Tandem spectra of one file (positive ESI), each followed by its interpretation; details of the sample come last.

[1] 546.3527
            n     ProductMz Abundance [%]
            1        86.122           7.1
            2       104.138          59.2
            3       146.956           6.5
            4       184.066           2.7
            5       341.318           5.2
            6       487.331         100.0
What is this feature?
The ion is C26H54NNaO7P+. A better scan would help confirm this. Much of the strong signal is not assigned to this ion. It comes off at 1046 s.

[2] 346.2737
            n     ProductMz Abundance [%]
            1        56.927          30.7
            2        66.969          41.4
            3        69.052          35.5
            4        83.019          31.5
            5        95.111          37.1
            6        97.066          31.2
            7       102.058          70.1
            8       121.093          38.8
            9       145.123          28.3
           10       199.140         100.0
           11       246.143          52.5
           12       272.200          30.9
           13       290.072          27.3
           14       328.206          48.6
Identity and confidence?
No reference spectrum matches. No confident formula. It comes off at 1043 s.

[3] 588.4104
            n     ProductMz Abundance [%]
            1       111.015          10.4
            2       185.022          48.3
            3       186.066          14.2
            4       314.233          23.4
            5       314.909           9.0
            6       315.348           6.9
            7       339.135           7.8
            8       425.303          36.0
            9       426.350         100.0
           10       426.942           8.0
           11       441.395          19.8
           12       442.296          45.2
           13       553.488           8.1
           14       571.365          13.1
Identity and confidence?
Best ion formula, uncertain: C31H58NO9+. Another ion of the same compound would help confirm this. It comes off at 1044 s.

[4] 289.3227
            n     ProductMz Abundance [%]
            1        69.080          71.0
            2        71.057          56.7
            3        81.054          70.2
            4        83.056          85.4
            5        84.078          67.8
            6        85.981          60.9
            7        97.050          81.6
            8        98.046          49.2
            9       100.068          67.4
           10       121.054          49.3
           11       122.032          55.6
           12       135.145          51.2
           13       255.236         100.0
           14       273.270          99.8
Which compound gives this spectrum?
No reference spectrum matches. No confident formula. It comes off at 1044 s.

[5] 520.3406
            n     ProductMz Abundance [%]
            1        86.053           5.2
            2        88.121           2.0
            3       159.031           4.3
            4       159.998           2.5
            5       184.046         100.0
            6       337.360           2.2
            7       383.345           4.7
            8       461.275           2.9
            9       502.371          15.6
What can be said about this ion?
Best ion formula, uncertain: C26H51NO7P+. A better scan would help confirm this. It comes off at 1047 s.

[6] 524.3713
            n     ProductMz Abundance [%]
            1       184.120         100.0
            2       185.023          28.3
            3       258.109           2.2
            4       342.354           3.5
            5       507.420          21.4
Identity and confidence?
Best ion formula, uncertain: C26H55NO7P+. Much of the strong signal is not assigned to this ion. It comes off at 1043 s.

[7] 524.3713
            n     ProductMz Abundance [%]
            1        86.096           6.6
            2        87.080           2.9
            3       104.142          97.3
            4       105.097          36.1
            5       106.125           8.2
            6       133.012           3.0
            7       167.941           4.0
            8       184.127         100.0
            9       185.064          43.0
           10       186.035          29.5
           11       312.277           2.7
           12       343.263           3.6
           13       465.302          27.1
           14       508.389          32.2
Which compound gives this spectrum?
Best ion formula, uncertain: C26H55NO7P+. Much of the strong signal is not assigned to this ion. It comes off at 1044 s.

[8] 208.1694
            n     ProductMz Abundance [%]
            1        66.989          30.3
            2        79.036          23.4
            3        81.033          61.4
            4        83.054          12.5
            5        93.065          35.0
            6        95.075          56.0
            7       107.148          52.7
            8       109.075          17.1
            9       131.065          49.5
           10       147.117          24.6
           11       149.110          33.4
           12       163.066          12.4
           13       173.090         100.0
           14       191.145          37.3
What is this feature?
Best ion formula, uncertain: C13H22NO+. Much of the strong signal is not assigned to this ion. It comes off at 1044 s.

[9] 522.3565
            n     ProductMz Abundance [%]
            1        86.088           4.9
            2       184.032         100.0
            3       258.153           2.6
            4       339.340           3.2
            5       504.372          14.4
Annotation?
Best ion formula, uncertain: C26H53NO7P+. A better scan would help confirm this. It comes off at 1047 s.

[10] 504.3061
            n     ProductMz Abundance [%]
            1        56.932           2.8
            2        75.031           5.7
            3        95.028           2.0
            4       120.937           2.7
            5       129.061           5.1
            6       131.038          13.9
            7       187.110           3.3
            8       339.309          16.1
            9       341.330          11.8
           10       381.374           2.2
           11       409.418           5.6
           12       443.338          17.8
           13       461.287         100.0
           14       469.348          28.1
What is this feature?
Probably LPE 18:0, C23H48NO7P, as [M+Na]+. A better scan would help confirm this. Estimated probability 0.89. It comes off at 1044 s.

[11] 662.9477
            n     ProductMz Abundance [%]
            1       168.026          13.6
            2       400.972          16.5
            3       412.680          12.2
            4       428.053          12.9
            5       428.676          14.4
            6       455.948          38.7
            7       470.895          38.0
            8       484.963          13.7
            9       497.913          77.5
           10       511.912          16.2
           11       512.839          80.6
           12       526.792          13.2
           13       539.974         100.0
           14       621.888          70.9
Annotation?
Reads as inorganic or metal-containing ion. Estimated probability 0.65. It comes off at 1045 s.

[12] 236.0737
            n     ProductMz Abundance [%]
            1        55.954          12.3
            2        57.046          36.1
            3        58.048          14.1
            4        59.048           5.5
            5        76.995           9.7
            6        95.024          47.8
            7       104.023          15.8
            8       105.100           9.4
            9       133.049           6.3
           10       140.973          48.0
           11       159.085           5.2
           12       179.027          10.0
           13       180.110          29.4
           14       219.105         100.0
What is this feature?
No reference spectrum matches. No confident formula. It comes off at 1043 s.

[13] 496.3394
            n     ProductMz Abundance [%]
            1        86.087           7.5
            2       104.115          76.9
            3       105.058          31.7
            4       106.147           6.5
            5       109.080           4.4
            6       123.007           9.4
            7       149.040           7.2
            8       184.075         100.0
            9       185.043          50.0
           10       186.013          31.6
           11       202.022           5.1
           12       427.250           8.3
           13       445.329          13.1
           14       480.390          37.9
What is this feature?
Best ion formula, uncertain: C24H51NO7P+. It comes off at 1043 s.

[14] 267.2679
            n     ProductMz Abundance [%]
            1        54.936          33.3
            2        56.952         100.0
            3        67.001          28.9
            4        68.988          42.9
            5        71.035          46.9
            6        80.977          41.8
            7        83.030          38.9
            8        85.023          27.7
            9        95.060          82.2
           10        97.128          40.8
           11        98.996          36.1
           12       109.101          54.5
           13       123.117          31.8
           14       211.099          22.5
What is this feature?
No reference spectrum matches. No confident formula. It comes off at 1043 s.

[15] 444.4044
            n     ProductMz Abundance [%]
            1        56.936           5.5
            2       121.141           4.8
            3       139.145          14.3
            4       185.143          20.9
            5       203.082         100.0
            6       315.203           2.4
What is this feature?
The ion is C26H54NO4+. A better scan would help confirm this. Much of the strong signal is not assigned to this ion. It comes off at 1044 s.

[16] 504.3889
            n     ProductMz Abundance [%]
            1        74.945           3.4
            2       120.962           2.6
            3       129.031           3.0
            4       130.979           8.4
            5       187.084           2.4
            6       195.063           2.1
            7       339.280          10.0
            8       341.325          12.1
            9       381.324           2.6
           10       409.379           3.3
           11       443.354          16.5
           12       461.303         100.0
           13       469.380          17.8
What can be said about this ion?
The ion is C27H54NO7+. A better scan would help confirm this. Much of the strong signal is not assigned to this ion. It comes off at 1045 s.

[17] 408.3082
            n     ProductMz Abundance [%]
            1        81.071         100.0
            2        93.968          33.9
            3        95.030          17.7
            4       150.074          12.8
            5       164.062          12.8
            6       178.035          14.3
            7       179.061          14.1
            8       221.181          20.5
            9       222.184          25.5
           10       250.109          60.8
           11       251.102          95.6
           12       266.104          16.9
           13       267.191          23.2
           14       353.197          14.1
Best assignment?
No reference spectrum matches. No confident formula. It comes off at 1044 s.

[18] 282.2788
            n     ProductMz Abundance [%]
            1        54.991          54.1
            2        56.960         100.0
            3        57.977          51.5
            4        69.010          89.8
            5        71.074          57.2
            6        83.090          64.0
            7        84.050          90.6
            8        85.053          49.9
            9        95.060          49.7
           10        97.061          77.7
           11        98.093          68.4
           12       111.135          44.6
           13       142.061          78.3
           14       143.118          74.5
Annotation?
Best ion formula, uncertain: C18H36NO+. A better scan would help confirm this. Much of the strong signal is not assigned to this ion. It comes off at 1046 s.

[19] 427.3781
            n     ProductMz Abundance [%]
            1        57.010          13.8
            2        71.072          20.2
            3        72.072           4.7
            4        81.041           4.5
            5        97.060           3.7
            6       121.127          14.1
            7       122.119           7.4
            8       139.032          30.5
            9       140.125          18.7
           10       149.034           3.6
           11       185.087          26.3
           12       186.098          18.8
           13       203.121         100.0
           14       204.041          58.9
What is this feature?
The ion is C26H51O4+. A better scan would help confirm this. Much of the strong signal is not assigned to this ion. It comes off at 1047 s.

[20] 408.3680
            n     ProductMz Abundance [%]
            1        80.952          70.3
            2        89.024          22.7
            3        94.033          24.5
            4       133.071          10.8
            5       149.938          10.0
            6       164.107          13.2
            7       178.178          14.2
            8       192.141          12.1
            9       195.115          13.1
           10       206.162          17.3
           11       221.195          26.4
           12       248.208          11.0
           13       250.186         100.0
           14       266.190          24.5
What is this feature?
Best ion formula, uncertain: C22H50NO5+. A better scan would help confirm this. Much of the strong signal is not assigned to this ion. It comes off at 1047 s.

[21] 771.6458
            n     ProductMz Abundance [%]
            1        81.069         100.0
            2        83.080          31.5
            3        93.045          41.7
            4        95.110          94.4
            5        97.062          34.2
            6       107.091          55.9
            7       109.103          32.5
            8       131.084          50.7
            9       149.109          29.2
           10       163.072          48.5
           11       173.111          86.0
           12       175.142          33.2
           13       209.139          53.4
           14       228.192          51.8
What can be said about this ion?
Tentatively the lipid HexCer 38:2;O2 (C44H83NO8, [M+NH4]+). Much of the strong signal is not assigned to this ion. It comes off at 1044 s.

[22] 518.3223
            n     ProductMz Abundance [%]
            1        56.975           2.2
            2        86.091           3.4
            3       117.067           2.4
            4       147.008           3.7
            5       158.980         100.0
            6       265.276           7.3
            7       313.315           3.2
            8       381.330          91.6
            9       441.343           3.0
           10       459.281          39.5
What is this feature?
Best ion formula, uncertain: C24H50NNaO7P+. A better scan would help confirm this. It comes off at 1046 s.

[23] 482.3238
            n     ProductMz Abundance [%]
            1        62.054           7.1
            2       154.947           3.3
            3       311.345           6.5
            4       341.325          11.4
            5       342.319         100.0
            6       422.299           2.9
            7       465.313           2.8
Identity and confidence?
The ion is C23H49NO7P+. A better scan would help confirm this. It comes off at 1044 s.

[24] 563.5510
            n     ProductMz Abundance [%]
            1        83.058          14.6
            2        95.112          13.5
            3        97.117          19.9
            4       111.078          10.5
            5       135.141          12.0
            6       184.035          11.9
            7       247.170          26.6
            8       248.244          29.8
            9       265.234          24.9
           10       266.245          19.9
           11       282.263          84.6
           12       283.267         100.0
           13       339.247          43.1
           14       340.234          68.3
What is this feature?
The ion is C36H71N2O2+. A better scan would help confirm this. Much of the strong signal is not assigned to this ion. It comes off at 1047 s.

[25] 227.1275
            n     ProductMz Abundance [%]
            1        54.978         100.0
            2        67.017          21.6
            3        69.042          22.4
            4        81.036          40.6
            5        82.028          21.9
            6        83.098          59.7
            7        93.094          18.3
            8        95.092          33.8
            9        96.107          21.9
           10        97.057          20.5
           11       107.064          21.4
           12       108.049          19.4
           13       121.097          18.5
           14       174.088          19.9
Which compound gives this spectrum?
Best ion formula, uncertain: C12H19O4+. A better scan would help confirm this. Much of the strong signal is not assigned to this ion. It comes off at 1046 s.

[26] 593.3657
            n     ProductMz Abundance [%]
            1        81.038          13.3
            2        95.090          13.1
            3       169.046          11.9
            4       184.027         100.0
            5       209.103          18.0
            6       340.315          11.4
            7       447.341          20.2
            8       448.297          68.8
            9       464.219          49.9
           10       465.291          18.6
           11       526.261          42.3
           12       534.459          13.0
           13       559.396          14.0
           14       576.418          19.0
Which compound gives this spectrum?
Best ion formula, uncertain: C31H54NaO9+. A better scan would help confirm this. It comes off at 1044 s.

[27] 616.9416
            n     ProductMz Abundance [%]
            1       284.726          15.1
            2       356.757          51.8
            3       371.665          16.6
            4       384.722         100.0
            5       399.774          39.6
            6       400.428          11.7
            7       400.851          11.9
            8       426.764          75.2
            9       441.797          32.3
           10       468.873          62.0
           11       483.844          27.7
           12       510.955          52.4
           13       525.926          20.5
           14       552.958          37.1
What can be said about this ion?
Reads as inorganic or metal-containing ion. Estimated probability 0.65. It comes off at 1044 s.

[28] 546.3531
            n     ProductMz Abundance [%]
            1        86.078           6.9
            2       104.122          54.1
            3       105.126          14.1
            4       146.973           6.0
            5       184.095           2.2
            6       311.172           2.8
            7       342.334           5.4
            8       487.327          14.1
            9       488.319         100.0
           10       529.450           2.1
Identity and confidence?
The ion is C26H54NNaO7P+. A better scan would help confirm this. It comes off at 1047 s.

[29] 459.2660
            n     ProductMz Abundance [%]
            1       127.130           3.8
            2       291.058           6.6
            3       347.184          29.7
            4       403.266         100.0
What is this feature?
Reads as siloxane background ion. A better scan would help confirm this. Estimated probability 0.93. It comes off at 1048 s.

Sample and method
Organism or sample type: Homo sapiens
Acquired on: Orbitrap Eclipse
Study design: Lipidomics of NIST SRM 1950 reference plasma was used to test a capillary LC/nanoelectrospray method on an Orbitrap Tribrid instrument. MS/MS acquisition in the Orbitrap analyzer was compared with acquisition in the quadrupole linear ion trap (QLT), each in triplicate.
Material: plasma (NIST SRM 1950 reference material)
Method: MS/MS in quadrupole linear ion trap
Title: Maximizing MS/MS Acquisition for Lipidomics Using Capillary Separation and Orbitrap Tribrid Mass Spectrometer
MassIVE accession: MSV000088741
